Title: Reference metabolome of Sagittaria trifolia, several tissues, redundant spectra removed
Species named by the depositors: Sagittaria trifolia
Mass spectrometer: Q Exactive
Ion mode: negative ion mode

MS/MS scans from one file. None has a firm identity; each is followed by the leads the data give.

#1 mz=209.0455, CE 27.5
strong (>30%): 121.0296 [C7H5O2- loss of C3H4O3]
medium (5-30%): 120.0217 [C7H4O2-•] 209.0450 [C10H9O5- (precursor)]
ID: [M-H]- of C10H10O5; best candidate, uncertain: 4-[(2-hydroxyethoxy)carbonyl]benzoic acid, O=C(O)c1ccc(C(=O)OCCO)cc1. Likely class: Benzene and substituted derivatives.
Structure candidates for C10H10O5 [M-H]-, most likely first: 4-[(2-hydroxyethoxy)carbonyl]benzoic acid, O=C(O)c1ccc(C(=O)OCCO)cc1, p=51%; other, p=49%

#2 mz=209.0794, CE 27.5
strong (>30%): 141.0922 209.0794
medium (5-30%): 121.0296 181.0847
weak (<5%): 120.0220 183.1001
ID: Precursor loses CO to 181.0847. Low-mass fragments fit 141.0922 C8H13O2-.

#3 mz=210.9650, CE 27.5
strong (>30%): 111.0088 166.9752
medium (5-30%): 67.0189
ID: Precursor loses CO2 to 166.9752.

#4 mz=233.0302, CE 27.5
strong (>30%): 59.0138 [C2H3O2- loss of C6H6O6] 71.0138 [C3H3O2- loss of C5H6O6] 99.0088 [C4H3O3- loss of C4H6O5] 109.0295 [C6H5O2- loss of C2H4O6] 129.0195 [C5H5O4- loss of C3H4O4] 153.0195 [C7H5O4- loss of CH4O4] 159.0775 188.9624
medium (5-30%): 57.0344 [C3H5O- loss of C5H4O7] 67.0188 [C4H3O- loss of C4H6O7] 73.0294 [C3H5O2- loss of C5H4O6] 83.0139 [C4H3O2- loss of C4H6O6] 85.0295 [C4H5O2- loss of C4H4O6] 88.0403 96.9600 111.0088 [C5H3O3- loss of C3H6O5] 115.0878 162.9831 173.0088 [C6H5O6- loss of C2H4O2] 190.0873 214.9138 216.0662
ID: Likely formula C8H10O8 ([M-H]-, ion C8H9O8-).

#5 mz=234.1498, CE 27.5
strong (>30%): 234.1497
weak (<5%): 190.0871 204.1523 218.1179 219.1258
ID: Likely formula C14H21NO2 ([M-H]-, ion C14H20NO2-).

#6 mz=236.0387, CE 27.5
strong (>30%): 189.9961 194.0043 [C9H6O3S-•] 205.0209 [C10H7NO2S-•] 209.0275 [C10H9O3S- loss of HCN] 236.0390 [C11H10NO3S- (precursor)]
medium (5-30%): 59.0135 [C2H3O2- loss of C9H7NOS] 61.9882 65.0775 66.0349 [C4H4N- loss of C7H6O3S] 108.8741 162.0025 174.9004 178.9807 188.0364 [C10H6NO3- loss of CH4S] 204.0133 [C10H6NO2S- loss of CH4O] 206.0262 221.0154 [C10H7NO3S-•]
ID: Ion formula probably C11H10NO3S-.

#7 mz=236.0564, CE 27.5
strong (>30%): 236.0564 [C11H10NO5- (precursor)]
medium (5-30%): 59.0138 [C2H3O2- loss of C9H7NO3] 78.9591 87.0086 [C3H3O3- loss of C8H7NO2] 122.8944 135.0454 [C8H7O2- loss of C3H3NO3] 161.0246 [C9H5O3- loss of C2H5NO2] 179.0354 [C9H7O4- loss of C2H3NO]
weak (<5%): 61.9884 92.9807 100.9250 103.9200 126.9061 133.0297 [C8H5O2- loss of C3H5NO3] 138.0561 [C7H8NO2- loss of C4H2O3] 143.1500 149.0098 150.0200 [C7H4NO3- loss of C4H6O2] 154.9163 164.0123 219.1794 227.8216
ID: Ion formula probably C11H10NO5-.

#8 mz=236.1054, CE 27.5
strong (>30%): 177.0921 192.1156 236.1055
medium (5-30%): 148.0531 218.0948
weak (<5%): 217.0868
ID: Tentative formulas, best first: C9H19NO4P- (73% of fragment height). Precursor loses H2O to 218.0948, CO2 to 192.1156.
